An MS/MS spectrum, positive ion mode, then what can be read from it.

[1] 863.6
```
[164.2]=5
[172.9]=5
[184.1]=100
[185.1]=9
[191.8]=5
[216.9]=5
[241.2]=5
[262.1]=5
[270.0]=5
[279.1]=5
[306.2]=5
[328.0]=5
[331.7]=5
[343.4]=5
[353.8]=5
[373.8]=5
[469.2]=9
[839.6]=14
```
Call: Ion formula probably C49H88N2O8P+. Retention time: 114 s.

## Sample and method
Organism: Homo sapiens
Acquired on: ABI Sciex 6600 TripleTOF
Strain: MCF-7
Genotype: YEATS9 knockdown
Material: breast cancer cells
Sample: sample source: MCF-7 cell; chromatography: Reversed phase; ACQUITY UPLC BEH Amide (100 x 2.1mm,1.7um)
Study: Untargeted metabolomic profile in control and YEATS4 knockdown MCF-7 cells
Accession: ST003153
